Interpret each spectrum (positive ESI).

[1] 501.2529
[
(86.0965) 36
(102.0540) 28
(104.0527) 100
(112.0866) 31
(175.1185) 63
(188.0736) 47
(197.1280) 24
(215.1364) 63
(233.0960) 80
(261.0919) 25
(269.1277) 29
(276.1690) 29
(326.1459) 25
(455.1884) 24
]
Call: Low-mass fragments fit 112.0866 C5H10N3+, 86.0965 C5H12N+. Elutes at 3.4 min.

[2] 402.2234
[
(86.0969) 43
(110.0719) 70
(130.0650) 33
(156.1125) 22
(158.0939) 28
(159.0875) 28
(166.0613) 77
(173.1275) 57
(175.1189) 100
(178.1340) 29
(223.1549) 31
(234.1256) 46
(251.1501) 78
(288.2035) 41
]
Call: Low-mass fragments fit 156.1125 C7H14N3O+, 130.0650 C9H8N+, 86.0969 C5H12N+. Elutes at 4.0 min.

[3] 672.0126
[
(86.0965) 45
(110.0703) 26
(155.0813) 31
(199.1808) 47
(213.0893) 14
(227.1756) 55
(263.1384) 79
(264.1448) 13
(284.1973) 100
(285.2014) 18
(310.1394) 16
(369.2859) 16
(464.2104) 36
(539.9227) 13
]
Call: Low-mass fragments fit 155.0813 C7H11N2O2+, 86.0965 C5H12N+. Elutes at 4.5 min.

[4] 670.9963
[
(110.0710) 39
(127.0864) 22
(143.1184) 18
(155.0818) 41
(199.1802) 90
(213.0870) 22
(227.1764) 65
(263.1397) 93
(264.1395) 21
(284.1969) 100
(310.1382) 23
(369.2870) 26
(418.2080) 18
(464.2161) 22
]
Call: Low-mass fragments fit 155.0818 C7H11N2O2+, 143.1184 C7H15N2O+, 127.0864 C6H11N2O+, 110.0710 C5H8N3+. Elutes at 4.5 min.

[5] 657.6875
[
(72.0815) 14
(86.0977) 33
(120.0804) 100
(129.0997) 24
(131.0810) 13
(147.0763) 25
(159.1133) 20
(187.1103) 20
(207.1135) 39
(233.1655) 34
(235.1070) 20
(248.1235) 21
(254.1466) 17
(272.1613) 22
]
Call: Low-mass fragments fit 159.1133 C7H15N2O2+, 147.0763 C5H11N2O3+, 131.0810 C5H11N2O2+, 120.0804 C8H10N+. Elutes at 4.8 min.

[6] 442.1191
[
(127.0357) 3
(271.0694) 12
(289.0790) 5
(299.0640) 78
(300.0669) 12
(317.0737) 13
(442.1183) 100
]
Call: [M+Na]+ of C20H19F2N3O5, probably Dolutegravir, CC1CCOC2Cn3cc(C(=O)NCc4ccc(F)cc4F)c(=O)c(O)c3C(=O)N12. Likely class: Pyridines and derivatives. Elutes at 5.2 min.
Structure candidates for C20H19F2N3O5 [M+Na]+, most likely first: Dolutegravir, CC1CCOC2Cn3cc(C(=O)NCc4ccc(F)cc4F)c(=O)c(O)c3C(=O)N12 (87%); none of these (13%)

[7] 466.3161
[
(158.0811) 37 [C7H12NO3+]
(159.1158) 17 [C12H15+]
(185.1319) 21 [C14H17+]
(199.1479) 18 [C15H19+]
(209.1333) 42 [C16H17+]
(211.1470) 18 [C16H19+]
(213.1635) 29 [C16H21+]
(227.1430) 32 [C16H19O+]
(319.2435) 51
(320.2459) 18
(337.2523) 88 [C24H33O+]
(338.2574) 27
(412.2836) 100 [C26H38NO3+ loss of 3 H2O]
(413.2894) 37
]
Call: [M+H]+ of C26H43NO6, probably glycocholic acid, CC(CCC(=O)NCC(=O)O)C1CCC2C3C(O)CC4CC(O)CCC4(C)C3CC(O)C12C. Likely class: Steroids and steroid derivatives. Elutes at 5.3 min.
Structure candidates for C26H43NO6 [M+H]+, most likely first: glycocholic acid, CC(CCC(=O)NCC(=O)O)C1CCC2C3C(O)CC4CC(O)CCC4(C)C3CC(O)C12C (88%); none of these (12%)

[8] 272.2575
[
(86.0602) 6 [C4H8NO+]
(100.0762) 13 [C5H10NO+]
(254.2475) 100 [C16H32NO+ loss of H2O]
(255.2495) 16
(256.2596) 4
(272.2568) 16 [C16H34NO2+ (precursor)]
]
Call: Likely formula C16H33NO2 ([M+H]+, ion C16H34NO2+). Elutes at 5.9 min.
Structure candidates for C16H33NO2 [M+H]+, most likely first: CCCCCCCCCCCCN1CCOC(O)C1 (in silico) (11%); none of these (89%)

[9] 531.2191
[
(199.0248) 4
(309.1811) 31
(310.1865) 10
(327.1934) 5 [C19H28NaO3+]
(355.1889) 92 [C20H28NaO4+]
(356.1923) 19
(357.1900) 3
(373.1917) 4
(485.2109) 13
(486.2115) 3
(494.2926) 3
(531.2204) 100 [C26H36NaO10+ (precursor)]
]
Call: Likely formula C26H36O10 ([M+Na]+, ion C26H36NaO10+). Elutes at 6.0 min.

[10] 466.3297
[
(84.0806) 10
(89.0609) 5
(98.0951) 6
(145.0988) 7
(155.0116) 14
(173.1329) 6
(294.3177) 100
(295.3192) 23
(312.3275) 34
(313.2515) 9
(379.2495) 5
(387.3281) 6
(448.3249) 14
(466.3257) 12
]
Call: The ion is C23H49NO6P+. A better scan would help confirm this. Elutes at 7.7 min.

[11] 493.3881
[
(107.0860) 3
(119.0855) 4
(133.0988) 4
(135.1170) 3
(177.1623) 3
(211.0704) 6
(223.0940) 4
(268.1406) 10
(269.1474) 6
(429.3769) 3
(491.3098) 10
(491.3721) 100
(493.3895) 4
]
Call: Ranked ion formulas (unconfirmed): C30H53O5+ (44% of fragment height). The first would be C30H52O5 as [M+H]+. Elutes at 8.8 min.

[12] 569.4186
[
(97.1012) 9 [C7H13+]
(109.0989) 5
(123.1136) 4
(149.1334) 7 [C11H17+]
(193.1580) 6 [C13H21O+]
(253.2164) 4 [C16H29O2+]
(263.2336) 8 [C16H32NaO+]
(284.8195) 4
(299.2556) 5
(300.2578) 4
(551.4056) 6 [C34H56NaO4+ loss of H2O]
(566.6171) 4
(567.3911) 7
(569.4192) 100 [C34H58NaO5+ (precursor)]
]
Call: Best ion formula, uncertain: C34H58NaO5+. This ion alone may not settle the call. Elutes at 9.4 min.

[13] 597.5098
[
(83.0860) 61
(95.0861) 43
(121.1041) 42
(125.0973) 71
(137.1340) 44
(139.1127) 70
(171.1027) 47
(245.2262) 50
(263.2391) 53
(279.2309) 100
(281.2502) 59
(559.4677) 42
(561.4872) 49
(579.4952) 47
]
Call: Best ion formula, uncertain: C36H69O6+. A better scan would help confirm this. Elutes at 9.8 min.

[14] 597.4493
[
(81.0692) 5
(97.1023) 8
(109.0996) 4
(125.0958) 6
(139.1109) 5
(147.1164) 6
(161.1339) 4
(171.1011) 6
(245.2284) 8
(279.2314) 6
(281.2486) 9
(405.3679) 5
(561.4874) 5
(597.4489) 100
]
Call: Best ion formula, uncertain: C38H61O5+. A better scan would help confirm this. Elutes at 9.8 min.

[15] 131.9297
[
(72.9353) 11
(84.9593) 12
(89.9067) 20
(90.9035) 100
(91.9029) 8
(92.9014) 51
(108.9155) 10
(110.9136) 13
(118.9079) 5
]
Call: Likely inorganic or metal-containing ion. Elutes at 13.2 min.

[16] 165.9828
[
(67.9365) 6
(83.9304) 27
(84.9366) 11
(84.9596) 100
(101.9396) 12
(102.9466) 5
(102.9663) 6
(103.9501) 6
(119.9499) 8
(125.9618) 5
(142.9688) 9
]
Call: Likely inorganic or metal-containing ion. Elutes at 13.5 min.

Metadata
Organism: Homo sapiens
Acquired on: maXis
Clinical group: HIV+, Current MDD
Material: blood plasma
Mdd onset: After HIV
Project: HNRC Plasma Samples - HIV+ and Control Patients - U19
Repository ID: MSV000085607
